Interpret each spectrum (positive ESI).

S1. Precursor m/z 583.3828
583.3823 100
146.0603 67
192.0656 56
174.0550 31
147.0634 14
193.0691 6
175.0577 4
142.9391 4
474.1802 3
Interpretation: The ion is C30H56NaO9+. Another ion of the same compound would help confirm this. Some main peaks are unassigned, so the spectrum may be mixed. Retention time: 327 s.

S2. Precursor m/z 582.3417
162.0550 100 C9H8NO2+
208.0610 86 C10H10NO4+
190.0499 62 C10H8NO3+
146.0602 59 C9H8NO+
192.0657 51 C10H10NO3+
174.0550 31 C10H8NO2+
142.9387 11
161.1341 7
281.8715 7
153.0384 7
143.1874 6
186.0978 6
68.9294 5
Interpretation: The ion is C34H48NO7+. Likely class: Steroids and steroid derivatives. A better scan would help confirm this. Retention time: 330 s.

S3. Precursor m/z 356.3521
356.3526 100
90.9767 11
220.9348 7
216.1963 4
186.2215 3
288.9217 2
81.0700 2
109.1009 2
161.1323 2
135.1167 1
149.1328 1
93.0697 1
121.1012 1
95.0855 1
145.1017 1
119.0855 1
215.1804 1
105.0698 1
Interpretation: Likely formula C22H46NO2 ([M]+, ion C22H46NO2+). Retention time: 335 s.

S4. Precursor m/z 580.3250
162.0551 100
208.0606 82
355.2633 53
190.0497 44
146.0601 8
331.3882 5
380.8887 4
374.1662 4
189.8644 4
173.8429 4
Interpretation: Candidate ion formulas, none certain: C27H51NO10P+ (78% of fragment height); C34H46NO7+ (78% of fragment height); C32H47NNaO7+ (78% of fragment height). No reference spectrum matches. Retention time: 335 s.

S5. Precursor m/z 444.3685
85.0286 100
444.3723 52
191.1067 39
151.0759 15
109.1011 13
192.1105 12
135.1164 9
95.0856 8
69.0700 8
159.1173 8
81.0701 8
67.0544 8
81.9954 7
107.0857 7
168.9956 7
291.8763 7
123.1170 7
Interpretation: Candidate ion formulas, none certain: C25H50NO5+ (80% of fragment height). Under C25H50NO5+: main product ions: 191.1067 C12H15O2+, 159.1173 C12H15+, 151.0759 C9H11O2+, 135.1164 C10H15+, 123.1170 C9H15+, 109.1011 C8H13+, 107.0857 C8H11+, 95.0856 C7H11+, 85.0286 C4H5O2+, 81.0701 C6H9+, 69.0700 C5H9+, 67.0544 C5H7+. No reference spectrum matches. Retention time: 337 s.

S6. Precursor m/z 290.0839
258.0582 100 C14H12NO2S+ loss of CH4O
202.0321 94 C11H8NOS+ loss of C4H8O2
230.0636 13 C13H12NOS+ loss of C2H4O2
290.0844 12 C15H16NO3S+ (precursor)
259.0621 11
90.9767 10
169.0526 8
89.0596 6
216.0485 4 C12H10NOS+ loss of C3H6O2
158.0601 4
203.0356 3
57.0339 2
50.9430 2
Interpretation: Likely formula C15H15NO3S ([M+H]+, ion C15H16NO3S+). Retention time: 337 s.

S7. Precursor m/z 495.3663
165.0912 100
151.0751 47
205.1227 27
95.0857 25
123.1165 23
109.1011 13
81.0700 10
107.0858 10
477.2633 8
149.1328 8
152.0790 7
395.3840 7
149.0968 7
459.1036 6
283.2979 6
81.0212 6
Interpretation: Fragments with one fitting formula: 149.1328 C11H17+, 149.0968 C10H13O+, 123.1165 C9H15+, 109.1011 C8H13+, 107.0858 C8H11+, 95.0857 C7H11+, 81.0700 C6H9+. Formula: undetermined. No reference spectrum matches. Retention time: 339 s.

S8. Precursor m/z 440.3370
369.2790 100 C25H37O2+ loss of H9NO3
299.2577 52 C18H35O3+
387.2894 37 C25H39O3+ loss of 2 H2O + NH3
337.2522 14 C24H33O+
95.0856 14 C7H11+
370.2813 14
81.0701 12 C6H9+
213.1644 10 C16H21+
57.0704 10 C4H9+
159.1173 9 C12H15+
109.1010 9 C8H13+
227.1434 8 C16H19O+
133.1010 8 C10H13+
149.0966 7 C10H13O+
199.1483 7 C15H19+
319.2423 6
69.0702 6 C5H9+
115.0754 6 C6H11O2+
Interpretation: Likely Cholic Acid, Methyl Ester, COC(=O)CCC(C)C1CCC2C3C(O)CC4CC(O)CCC4(C)C3CC(O)C12C or a close isomer (C25H42O5, [M+NH4]+). Retention time: 340 s.
Ranked candidates for C25H42O5 [M+NH4]+: 27% Cholic Acid, Methyl Ester, COC(=O)CCC(C)C1CCC2C3C(O)CC4CC(O)CCC4(C)C3CC(O)C12C; 6% CC(CC(C)C1CCC2C3C(O)CC4CC(O)CCC4(C)C3CC(O)C12C)C(=O)O; 3% COC(=O)CCC(C)C1CC(O)C2C3C(O)CC4CC(O)CCC4(C)C3CCC12C; 64% none of these

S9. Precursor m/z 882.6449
357.2790 100 C24H37O2+
177.1639 50 C13H21+
473.3269 31 C29H45O5+
455.3161 28 C29H43O4+
409.3105 18 C28H41O2+
427.3206 15 C28H43O3+
358.2840 13
121.1012 13 C9H13+
189.1637 11 C14H21+
149.1324 9 C11H17+
135.1168 9 C10H15+
203.1796 9 C15H23+
339.2685 8 C24H35O+
375.2902 6 C24H39O3+
410.3250 6 C24H44NO4+
474.3284 6
81.0700 6 C6H9+
163.1482 6 C12H19+
Interpretation: Tentative composition C53H88NO9+. Retention time: 343 s.

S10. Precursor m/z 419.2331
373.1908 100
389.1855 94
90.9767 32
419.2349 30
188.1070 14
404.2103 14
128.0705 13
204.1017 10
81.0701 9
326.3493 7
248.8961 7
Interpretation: Precursor loses C2H6O to 373.1908. Fragments with one fitting formula: 81.0701 C6H9+. Formula: undetermined. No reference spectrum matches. Retention time: 351 s.

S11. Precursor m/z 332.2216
208.0970 100 C11H14NO3+
149.0599 71 C9H9O2+
264.1596 10 C15H22NO3+ loss of C5H8
248.0226 10
69.0702 9 C5H9+
81.0701 8 C6H9+
271.2045 7 C19H27O+ loss of CH3NO2
95.0852 6 C7H11+
266.0339 6
83.0857 6 C6H11+
166.0494 5 C8H8NO3+
123.1170 5 C9H15+
149.0965 5 C10H13O+
270.0098 5
105.0335 5 C7H5O+
109.1015 4 C8H13+
97.1012 4 C7H13+
57.0706 4 C4H9+
Interpretation: Tentative composition C20H30NO3+. Retention time: 354 s.

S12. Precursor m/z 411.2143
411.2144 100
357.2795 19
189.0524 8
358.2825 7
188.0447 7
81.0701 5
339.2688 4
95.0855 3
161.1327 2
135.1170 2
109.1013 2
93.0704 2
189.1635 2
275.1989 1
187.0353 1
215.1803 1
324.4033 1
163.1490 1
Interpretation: Tentative composition C23H32NaO5+. A better scan would help confirm this. Retention time: 358 s.

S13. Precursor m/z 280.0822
280.0819 100 C14H18NOS2+ (precursor)
233.0877 22 C13H15NOS+•
232.0802 21 C13H14NOS+ loss of CH4S
81.0702 21 C6H9+
95.0855 21 C7H11+
265.0586 16 C13H15NOS2+•
250.0358 16 C12H12NOS2+ loss of C2H6
67.0547 15 C5H7+
234.0944 4 C13H16NOS+ loss of CH2S
109.1012 4 C8H13+
90.9768 4
264.0525 4 C13H14NOS2+ loss of CH4
196.0625 3
188.1078 3 C12H14NO+ loss of C2H4S2
200.1074 3 C13H14NO+ loss of CH4S2
123.1169 3 C9H15+
104.1074 3
69.0705 3 C5H9+
Interpretation: Tentative composition C14H18NOS2+. Retention time: 362 s.
Ranked candidates for C14H17NOS2 [M+H]+: 7% CCc1c(SC)sc(N)c1-c1cccc(OC)c1; 5% CCc1c(SC)sc(N)c1-c1ccc(OC)cc1; 88% none of these

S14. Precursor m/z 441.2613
155.0105 100 C3H8O5P+
98.9843 45 H4O4P+
229.0471 19 C6H14O7P+
95.0856 17 C7H11+
173.0210 16 C3H10O6P+
109.1012 14 C8H13+
81.0701 13 C6H9+
90.9766 13
121.1013 12 C9H13+
69.0704 11 C5H9+
119.0857 10 C9H11+
97.1013 9 C7H13+
173.1325 6 C13H17+
107.0855 6 C8H11+
161.1332 6 C12H17+
83.0859 6 C6H11+
57.0704 6 C4H9+
57.0340 5 C3H5O+
Interpretation: Tentatively the lipid LPG O-14:1 (C20H41O8P, [M+H]+). Retention time: 364 s.

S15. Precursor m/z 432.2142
432.2146 100 C25H31NNaO4+ (precursor)
133.0650 6 C9H9O+
345.1714 4
81.0702 4 C6H9+
276.3204 3
299.8717 3
225.1668 3
321.8976 3
82.0770 3
267.9231 3
150.1365 2
95.0858 2 C7H11+
Interpretation: Likely formula C25H31NO4 ([M+Na]+, ion C25H31NNaO4+). Another ion of the same compound would help confirm this. Retention time: 365 s.

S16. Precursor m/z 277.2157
121.1013 100 C9H13+
225.1327 81
277.2159 71 C18H29O2+ (precursor)
234.1380 62
135.1169 59 C10H15+
93.0700 57 C7H9+
81.0701 52 C6H9+
107.0857 52 C8H11+
67.0546 39 C5H7+
79.0545 36 C6H7+
216.1275 28
95.0856 27 C7H11+
109.1015 19 C8H13+
83.0859 11 C6H11+
149.1333 10 C11H17+
213.9233 10
91.0545 9 C7H7+
184.0940 8
Interpretation: Tentative composition C18H29O2+. Retention time: 370 s.

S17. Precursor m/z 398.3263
85.0286 100 C4H5O2+
398.3274 48 C23H44NO4+ (precursor)
357.2007 24
107.0856 7 C8H11+
60.0813 6 C3H10N+
296.2943 6 C19H38NO+
357.2775 6
95.0855 5 C7H11+
57.0704 4 C4H9+
151.0756 4 C9H11O2+
90.9767 4
147.1177 4
119.0858 4
140.9525 3
81.0698 3
105.0703 3
339.2636 3
Interpretation: Likely formula C23H44NO4 ([M]+, ion C23H44NO4+). Likely class: Fatty Acyls. Retention time: 371 s.

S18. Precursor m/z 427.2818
427.2836 100 C27H39O4+ (precursor)
89.0599 15
133.0863 13
95.0855 10 C7H11+
93.0698 3 C7H9+
250.9401 3
90.9768 3
147.1171 3 C11H15+
317.3420 3
109.1010 3 C8H13+
327.3510 3
81.0701 3 C6H9+
107.0855 2 C8H11+
149.0967 2 C10H13O+
70.9128 2
86.8901 2
Interpretation: Tentative composition C27H39O4+. A better scan would help confirm this. Retention time: 374 s.

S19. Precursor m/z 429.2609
429.2593 100 C24H38NaO5+ (precursor)
201.1641 4 C15H21+
384.6607 4
169.0259 4 C9H6NaO2+
109.1012 3 C8H13+
95.0855 3 C7H11+
81.0699 3 C6H9+
67.0546 3 C5H7+
Interpretation: Tentative composition C24H38NaO5+. Retention time: 385 s.

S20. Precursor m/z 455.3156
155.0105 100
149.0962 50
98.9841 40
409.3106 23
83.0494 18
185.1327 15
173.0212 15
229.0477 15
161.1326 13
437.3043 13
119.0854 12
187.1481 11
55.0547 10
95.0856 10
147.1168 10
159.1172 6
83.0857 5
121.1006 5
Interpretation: Tentative composition C29H43O4+. Retention time: 386 s.

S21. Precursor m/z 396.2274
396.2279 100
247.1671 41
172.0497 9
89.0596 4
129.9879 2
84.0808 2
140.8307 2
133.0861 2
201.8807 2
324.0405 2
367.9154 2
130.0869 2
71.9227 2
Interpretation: Candidate ion formulas, none certain: C23H30N3O3+ (64% of fragment height). If right, neutral C23H29N3O3, [M+H]+. Under C23H30N3O3+: main product ions: 172.0497 C9H6N3O+, 130.0869 C6H12NO2+, 84.0808 C5H10N+. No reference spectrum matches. Retention time: 389 s.

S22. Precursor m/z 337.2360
123.0441 100 C7H7O2+
305.2100 44 C19H29O3+ loss of CH4O
95.0856 9 C7H11+
80.9480 9
140.0682 7
159.1620 5
Interpretation: Tentative composition C20H33O4+. Retention time: 392 s.

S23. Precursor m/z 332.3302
119.0857 100 C9H11+
332.3310 47 C23H42N+ (precursor)
149.0597 27
212.2368 8 C14H30N+
91.0548 6 C7H7+
95.0855 6 C7H11+
128.9528 6
155.1603 5
58.0656 5 C3H8N+
Interpretation: Likely dodecyl-[(4-ethylphenyl)methyl]-dimethylazanium, CCCCCCCCCCCC[N+](C)(C)Cc1ccc(CC)cc1 or a close isomer (C23H42N, [M]+). Likely class: Benzene and substituted derivatives. Retention time: 396 s.
Ranked candidates for C23H42N [M]+: 74% dodecyl-[(4-ethylphenyl)methyl]-dimethylazanium, CCCCCCCCCCCC[N+](C)(C)Cc1ccc(CC)cc1; 26% none of these

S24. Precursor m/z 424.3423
371.2948 100 C25H39O2+ loss of 2 H2O + NH3
372.2975 18
90.9768 16
161.1326 16 C12H17+
95.0857 13 C7H11+
339.2686 13 C24H35O+ loss of CH11NO3
205.1588 13 C14H21O+
175.1483 13 C13H19+
135.1167 13 C10H15+
107.0856 11 C8H11+
149.1327 11 C11H17+
109.1013 10 C8H13+
81.0701 10 C6H9+
121.1011 10 C9H13+
147.1164 9 C11H15+
321.2576 9 C24H33+
220.9345 9
187.1480 9 C14H19+
Interpretation: Likely Methyl Deoxycholate, COC(=O)CCC(C)C1CCC2C3CCC4CC(O)CCC4(C)C3CC(O)C12C or a close isomer (C25H42O4, [M+NH4]+). Likely class: Steroids and steroid derivatives. Retention time: 402 s.
Ranked candidates for C25H42O4 [M+NH4]+: 38% Methyl Deoxycholate, COC(=O)CCC(C)C1CCC2C3CCC4CC(O)CCC4(C)C3CC(O)C12C; 8% COC(=O)CCC(C)C1CCC2C3C(O)CC4CC(O)CCC4(C)C3CCC12C; 4% COC(=O)CCC(C)C1CCC2C3CC(O)C4CC(O)CCC4(C)C3CCC12C; 3% COC(=O)CCC(C)C1CCC2C3CCC4CC(O)CCC4(C)C3C(O)CC12C; 47% none of these

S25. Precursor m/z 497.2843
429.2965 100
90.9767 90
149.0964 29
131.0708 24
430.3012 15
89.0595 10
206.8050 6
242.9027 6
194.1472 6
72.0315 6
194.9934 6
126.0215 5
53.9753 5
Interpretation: Fragments with one fitting formula: 149.0964 C10H13O+, 131.0708 C6H11O3+, 89.0595 C4H9O2+. Formula: undetermined. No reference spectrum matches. Retention time: 403 s.
